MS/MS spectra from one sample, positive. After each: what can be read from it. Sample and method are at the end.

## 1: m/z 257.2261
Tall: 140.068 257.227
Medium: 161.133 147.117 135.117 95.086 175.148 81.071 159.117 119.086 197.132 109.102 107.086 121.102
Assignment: Composition C19H29+; not identified further. tR 244 s.

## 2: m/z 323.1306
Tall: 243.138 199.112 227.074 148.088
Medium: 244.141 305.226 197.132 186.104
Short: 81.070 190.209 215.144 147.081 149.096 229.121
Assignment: Tentative formulas, best first: C17H23O4S+, score 0.75. Top candidate: [M+H]+ of C17H22O4S. Under C17H23O4S+: main product ions: 243.138 C16H19O2+, 227.074 C11H15O3S+, 215.144 C15H19O+, 199.112 C14H15O+, 197.132 C15H17+, 149.096 C10H13O+, 147.081 C10H11O+, 81.070 C6H9+. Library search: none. tR 264 s.

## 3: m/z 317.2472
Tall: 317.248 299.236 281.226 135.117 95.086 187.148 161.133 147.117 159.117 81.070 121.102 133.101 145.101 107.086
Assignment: Composition C21H33O2+; not identified further. Likely class: Steroids and steroid derivatives. tR 244 s.
Peak assignments: m/z 81.070 C6H9+; m/z 95.086 C7H11+; m/z 107.086 C8H11+; m/z 121.102 C9H13+; m/z 133.101 C10H13+; m/z 135.117 C10H15+; m/z 145.101 C11H13+; m/z 147.117 C11H15+; m/z 159.117 C12H15+; m/z 161.133 C12H17+; m/z 187.148 C14H19+; m/z 281.226 C21H29+; m/z 317.248 precursor
Ranked candidates: 5beta-pregnan-3,20-dione, CC(=O)C1CCC2C3CCC4CC(=O)CCC4(C)C3CCC12C as [M+H]+ 26%; pregn-20-yne-3,17-diol, (3alpha,5beta,17alpha)-, C#CC1(O)CCC2C3CCC4CC(O)CCC4(C)C3CCC21C as [M+H]+ 7%; CC(=O)C1CCC2C3CC(O)C4CC(O)CCC4(C)C3CCC12C as [M+H-H2O]+ 5%; CC12CCC(O)CC1CCC1C2CCC23CCC(=O)C2CCC13 as [M+H]+ 3%; none of these 59%

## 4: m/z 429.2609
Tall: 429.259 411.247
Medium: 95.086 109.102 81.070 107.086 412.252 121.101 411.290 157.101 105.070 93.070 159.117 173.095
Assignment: Fragments with one fitting formula: 121.101 C9H13+, 109.102 C8H13+, 107.086 C8H11+, 105.070 C8H9+, 95.086 C7H11+, 93.070 C7H9+, 81.070 C6H9+. Formula: undetermined. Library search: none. tR 264 s.

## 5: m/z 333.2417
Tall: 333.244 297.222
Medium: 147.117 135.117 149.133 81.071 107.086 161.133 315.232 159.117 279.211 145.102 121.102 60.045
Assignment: Likely formula C21H32O3 ([M+H]+, ion C21H33O3+). Likely class: Steroids and steroid derivatives. tR 265 s.
Peak assignments: m/z 81.071 C6H9+; m/z 107.086 C8H11+; m/z 121.102 C9H13+; m/z 135.117 C10H15+; m/z 145.102 C11H13+; m/z 147.117 C11H15+; m/z 149.133 C11H17+; m/z 159.117 C12H15+; m/z 161.133 C12H17+; m/z 279.211 C21H27+; m/z 297.222 C21H29O+; m/z 315.232 C21H31O2+; m/z 333.244 precursor
Ranked candidates for C21H32O3 [M+H]+: Alfaxalone, CC(=O)C1CCC2C3CCC4CC(O)CCC4(C)C3C(=O)CC12C 42%; CC12CCC(O)CC1CCC1C2=CCC2(C)C(C(=O)CO)CCC12 15%; CC(=O)C12OC1CC1C3CCC4CC(O)CCC4(C)C3CCC12C 4%; CC12CC3OC3CC1CCC1C2CCC2(C)C(C(=O)CO)CCC12 3%; none of these 36%

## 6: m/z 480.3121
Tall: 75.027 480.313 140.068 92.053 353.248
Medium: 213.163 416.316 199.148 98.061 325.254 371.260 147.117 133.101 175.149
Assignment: Ion formula probably C27H46NO4S+. tR 265 s.
Peak assignments: m/z 75.027 C3H7S+; m/z 92.053 C3H10NS+; m/z 98.061 C5H8NO+; m/z 133.101 C10H13+; m/z 147.117 C11H15+; m/z 175.149 C13H19+; m/z 199.148 C15H19+; m/z 325.254 C23H33O+; m/z 353.248 C24H33O2+; m/z 371.260 C24H35O3+; m/z 416.316 C26H42NO3+; m/z 480.313 precursor
Ranked candidates for C27H45NO4S [M+H]+: CSCCNC(=O)CCC(C)C1CCC2C3C(O)CC4CC(O)CCC4(C)C3CC(=O)C12C (in silico) 17%; none of these 83%

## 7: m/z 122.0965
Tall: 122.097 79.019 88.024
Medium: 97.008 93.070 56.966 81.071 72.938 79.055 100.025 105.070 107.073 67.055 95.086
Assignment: Composition C8H12N+; not identified further. tR 247 s.

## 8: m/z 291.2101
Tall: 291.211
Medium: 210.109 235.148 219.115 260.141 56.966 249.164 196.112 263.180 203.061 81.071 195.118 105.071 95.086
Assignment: Ion formula probably C22H27+. This ion alone may not settle the call. tR 242 s.

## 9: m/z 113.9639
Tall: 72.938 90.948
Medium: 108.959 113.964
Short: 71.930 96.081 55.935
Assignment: Reads as iron adduct ion (FeC2H4NO+). tR 260 s.

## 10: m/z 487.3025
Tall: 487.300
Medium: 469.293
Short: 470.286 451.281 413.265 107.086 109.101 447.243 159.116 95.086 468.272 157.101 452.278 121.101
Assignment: Losses from the precursor: H2O to 469.293. Fragments with one fitting formula: 157.101 C12H13+, 109.101 C8H13+, 107.086 C8H11+, 95.086 C7H11+. Tentative formulas, best first: C24H43N2O8+, score 0.21. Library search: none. tR 270 s.

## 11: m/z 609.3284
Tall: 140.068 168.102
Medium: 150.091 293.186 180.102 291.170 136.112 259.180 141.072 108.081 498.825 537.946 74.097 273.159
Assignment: Likely formula C33H44N4O7 ([M+H]+, ion C33H45N4O7+). Likely class: Tetrapyrroles and derivatives. A better scan would help confirm this. tR 266 s.
Peak assignments: m/z 74.097 C4H12N+; m/z 108.081 C7H10N+; m/z 136.112 C9H14N+; m/z 150.091 C9H12NO+; m/z 168.102 C9H14NO2+; m/z 180.102 C10H14NO2+; m/z 259.180 C16H23N2O+; m/z 291.170 C16H23N2O3+
Ranked candidates for C33H44N4O7 [M+H]+: CCC1=C(C)C(Cc2[nH]c(Cc3[nH]c(CC4NC(=O)C(C)=C4CCO)c(C)c3CCC(=O)O)c(CCC(=O)O)c2C)NC1=O 22%; CC=C1C(=O)NC(Cc2[nH]c(Cc3[nH]c(=CC4NC(=O)C(C)C4CC)c(=CO)c3CCC(=O)O)c(CCC(=O)O)c2C)C1C 3%; CCC1C(=O)NC(Cc2[nH]c(Cc3[nH]c(C=C4NC(=O)C(C)C4CC)c(C)c3CCC(=O)O)c(CCC(=O)O)c2C)C1=CO 3%; none of these 72%

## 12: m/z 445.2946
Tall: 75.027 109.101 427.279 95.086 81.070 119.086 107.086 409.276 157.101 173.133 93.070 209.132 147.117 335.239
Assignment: Composition C27H41O5+; not identified further. tR 253 s.
Peak assignments: m/z 81.070 C6H9+; m/z 93.070 C7H9+; m/z 95.086 C7H11+; m/z 107.086 C8H11+; m/z 109.101 C8H13+; m/z 119.086 C9H11+; m/z 147.117 C11H15+; m/z 157.101 C12H13+; m/z 173.133 C13H17+; m/z 209.132 C16H17+; m/z 335.239 C24H31O+; m/z 409.276 C27H37O3+

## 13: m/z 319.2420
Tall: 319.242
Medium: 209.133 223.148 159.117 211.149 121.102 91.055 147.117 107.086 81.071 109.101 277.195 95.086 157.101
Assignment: Ion formula probably C24H31+. A better scan would help confirm this. tR 267 s.
Peak assignments: m/z 81.071 C6H9+; m/z 91.055 C7H7+; m/z 95.086 C7H11+; m/z 107.086 C8H11+; m/z 109.101 C8H13+; m/z 121.102 C9H13+; m/z 147.117 C11H15+; m/z 157.101 C12H13+; m/z 159.117 C12H15+; m/z 209.133 C16H17+; m/z 211.149 C16H19+; m/z 223.148 C17H19+; m/z 277.195 C21H25+; m/z 319.242 precursor

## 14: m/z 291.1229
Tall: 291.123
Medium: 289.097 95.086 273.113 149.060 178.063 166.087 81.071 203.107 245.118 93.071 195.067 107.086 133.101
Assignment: Reads as metal adduct ion. tR 270 s.

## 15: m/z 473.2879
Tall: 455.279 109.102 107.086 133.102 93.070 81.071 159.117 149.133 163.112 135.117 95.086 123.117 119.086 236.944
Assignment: Ion formula probably C26H42NaO6+. A better scan would help confirm this. tR 258 s.
Peak assignments: m/z 81.071 C6H9+; m/z 93.070 C7H9+; m/z 95.086 C7H11+; m/z 107.086 C8H11+; m/z 109.102 C8H13+; m/z 119.086 C9H11+; m/z 123.117 C9H15+; m/z 133.102 C10H13+; m/z 135.117 C10H15+; m/z 149.133 C11H17+; m/z 159.117 C12H15+; m/z 163.112 C11H15O+; m/z 455.279 C26H40NaO5+

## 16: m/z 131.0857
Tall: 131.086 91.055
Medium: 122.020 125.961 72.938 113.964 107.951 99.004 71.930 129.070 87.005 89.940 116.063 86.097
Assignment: Fragments with one fitting formula: 129.070 C10H9+, 91.055 C7H7+. Formula: undetermined. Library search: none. tR 240 s.

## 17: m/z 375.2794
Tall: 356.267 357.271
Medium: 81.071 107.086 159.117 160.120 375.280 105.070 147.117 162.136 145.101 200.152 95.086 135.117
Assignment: Fragments with one fitting formula: 159.117 C12H15+, 147.117 C11H15+, 145.101 C11H13+, 135.117 C10H15+, 107.086 C8H11+, 105.070 C8H9+, 95.086 C7H11+, 81.071 C6H9+. Formula: undetermined. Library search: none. tR 262 s.

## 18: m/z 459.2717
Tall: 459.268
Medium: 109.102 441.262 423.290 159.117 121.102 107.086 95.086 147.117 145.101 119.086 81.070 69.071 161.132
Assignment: Losses from the precursor: H2O to 441.262. Fragments with one fitting formula: 159.117 C12H15+, 147.117 C11H15+, 121.102 C9H13+, 119.086 C9H11+, 109.102 C8H13+, 107.086 C8H11+, 95.086 C7H11+, 81.070 C6H9+. Formula: undetermined. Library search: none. tR 258 s.

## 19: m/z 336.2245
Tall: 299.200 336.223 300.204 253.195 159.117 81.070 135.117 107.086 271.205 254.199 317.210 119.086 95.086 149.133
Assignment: Likely formula C20H30O4 ([M+H]+, ion C20H31O4+). What was isolated is the M+1 isotope of that ion. tR 261 s.

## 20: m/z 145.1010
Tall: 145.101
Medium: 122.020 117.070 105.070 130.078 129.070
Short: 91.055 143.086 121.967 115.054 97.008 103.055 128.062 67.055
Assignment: Composition C11H13+; not identified further. tR 272 s.
Peak assignments: m/z 91.055 C7H7+; m/z 105.070 C8H9+; m/z 115.054 C9H7+; m/z 117.070 C9H9+; m/z 129.070 C10H9+; m/z 130.078 C10H10+•; m/z 145.101 precursor
Ranked candidates for C11H14O [M+H-H2O]+: 4-methyl-1,2,3,4-tetrahydronaphthalen-1-ol, CC1CCC(O)c2ccccc21 4%; 1-methyl-3,4-dihydro-2H-naphthalen-1-ol, CC1(O)CCCc2ccccc21 4%; 2,2-dimethyl-1,3-dihydroinden-1-ol, CC1(C)Cc2ccccc2C1O 3%; none of these 89%

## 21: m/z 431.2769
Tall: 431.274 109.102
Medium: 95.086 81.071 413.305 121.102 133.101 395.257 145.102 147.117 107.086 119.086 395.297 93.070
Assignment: Losses from the precursor: 2 H2O to 395.257. Tentative formulas, best first: C24H40NaO5+, score 0.55. Top candidate: [M+Na]+ of C24H40O5. Under C24H40NaO5+: fragments: 147.117 C11H15+, 145.102 C11H13+, 133.101 C10H13+, 121.102 C9H13+, 119.086 C9H11+, 109.102 C8H13+, 107.086 C8H11+, 95.086 C7H11+, 93.070 C7H9+, 81.071 C6H9+. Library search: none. tR 257 s.

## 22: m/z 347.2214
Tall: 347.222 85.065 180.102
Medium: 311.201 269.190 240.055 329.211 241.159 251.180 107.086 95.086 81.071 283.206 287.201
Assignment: Likely formula C21H30O4 ([M+H]+, ion C21H31O4+). Likely class: Steroids and steroid derivatives. tR 266 s.
Peak assignments: m/z 81.071 C6H9+; m/z 85.065 C5H9O+; m/z 95.086 C7H11+; m/z 107.086 C8H11+; m/z 241.159 C17H21O+; m/z 251.180 C19H23+; m/z 269.190 C19H25O+; m/z 283.206 C20H27O+; m/z 287.201 C19H27O2+; m/z 311.201 C21H27O2+; m/z 329.211 C21H29O3+; m/z 347.222 precursor
Ranked candidates for C21H30O4 [M+H]+: CC(=O)C1CCC2C3=CC(=O)C4CC(O)C(O)CC4(C)C3CCC12C 13%; CC(=O)C1CCC2C3C(=O)C=C4CC(O)CCC4(C)C3C(O)CC12C 5%; none of these 82%

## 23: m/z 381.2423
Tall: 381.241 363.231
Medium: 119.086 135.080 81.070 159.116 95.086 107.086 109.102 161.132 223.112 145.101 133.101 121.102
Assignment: Composition C25H33O3+; not identified further. tR 253 s.
Peak assignments: m/z 81.070 C6H9+; m/z 95.086 C7H11+; m/z 107.086 C8H11+; m/z 109.102 C8H13+; m/z 119.086 C9H11+; m/z 121.102 C9H13+; m/z 133.101 C10H13+; m/z 135.080 C9H11O+; m/z 145.101 C11H13+; m/z 159.116 C12H15+; m/z 161.132 C12H17+; m/z 223.112 C16H15O+; m/z 381.241 precursor

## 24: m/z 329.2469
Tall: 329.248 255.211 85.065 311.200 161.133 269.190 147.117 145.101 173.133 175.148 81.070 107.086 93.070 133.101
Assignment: Fragments with one fitting formula: 173.133 C13H17+, 161.133 C12H17+, 147.117 C11H15+, 145.101 C11H13+, 133.101 C10H13+, 107.086 C8H11+, 93.070 C7H9+, 85.065 C5H9O+, 81.070 C6H9+. Formula: undetermined. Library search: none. tR 263 s.

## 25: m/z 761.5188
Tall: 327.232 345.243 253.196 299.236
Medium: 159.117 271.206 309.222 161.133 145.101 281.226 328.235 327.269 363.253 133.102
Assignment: Ion formula probably C44H73O10+. tR 249 s.
Peak assignments: m/z 133.102 C10H13+; m/z 145.101 C11H13+; m/z 159.117 C12H15+; m/z 161.133 C12H17+; m/z 253.196 C19H25+; m/z 271.206 C19H27O+; m/z 309.222 C22H29O+; m/z 327.232 C22H31O2+; m/z 327.269 C23H35O+; m/z 345.243 C22H33O3+; m/z 363.253 C22H35O4+
Ranked candidates for C22H36O5 [2M+H]+: Dinorhyocholic acid, CC(C(=O)O)C1CCC2C3C(O)C(O)C4CC(O)CCC4(C)C3CCC12C 30%; Dinoravicholic acid, CC(C(=O)O)C1C(O)CC2C3C(O)CC4CC(O)CCC4(C)C3CCC21C 11%; none of these 59%

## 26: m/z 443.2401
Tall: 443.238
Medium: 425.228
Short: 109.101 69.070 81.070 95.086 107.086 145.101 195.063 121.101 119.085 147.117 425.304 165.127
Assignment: Fragments with one fitting formula: 121.101 C9H13+, 119.085 C9H11+, 109.101 C8H13+, 107.086 C8H11+, 95.086 C7H11+, 81.070 C6H9+, 69.070 C5H9+. Formula: undetermined. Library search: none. tR 270 s.

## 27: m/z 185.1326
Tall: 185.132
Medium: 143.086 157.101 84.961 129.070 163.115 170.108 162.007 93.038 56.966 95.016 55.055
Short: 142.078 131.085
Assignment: Composition C14H17+; not identified further. tR 248 s.

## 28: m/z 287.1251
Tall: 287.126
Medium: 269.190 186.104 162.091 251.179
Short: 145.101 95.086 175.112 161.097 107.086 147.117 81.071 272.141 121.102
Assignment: Likely formula C15H20O4 ([M+Na]+, ion C15H20NaO4+). tR 239 s.
Peak assignments: m/z 81.071 C6H9+; m/z 95.086 C7H11+; m/z 107.086 C8H11+; m/z 121.102 C9H13+; m/z 145.101 C11H13+; m/z 147.117 C11H15+; m/z 161.097 C11H13O+; m/z 175.112 C12H15O+; m/z 186.104 C13H14O+•; m/z 287.126 precursor

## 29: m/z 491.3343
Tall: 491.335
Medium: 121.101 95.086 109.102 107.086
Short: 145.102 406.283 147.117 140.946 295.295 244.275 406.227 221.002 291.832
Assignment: Ion formula probably C27H48NaO6+. tR 248 s.
Peak assignments: m/z 95.086 C7H11+; m/z 107.086 C8H11+; m/z 109.102 C8H13+; m/z 121.101 C9H13+; m/z 145.102 C11H13+; m/z 147.117 C11H15+; m/z 491.335 precursor

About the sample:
Source: Rattus norvegicus
Instrument: Q Exactive
Run details: treatment: control diet; method: C18 reverse phase, positive mode, Q Exactive; extract: methanol-water methanol-water (1:1); material: feces; time: time point 4; latitude and longitude as deposited: 42.06 N, 87.67 W; sleep: sleep deprivation; strain: Sprague Dawley
Dataset: ONR Primary - Stool and Plasma
Keywords: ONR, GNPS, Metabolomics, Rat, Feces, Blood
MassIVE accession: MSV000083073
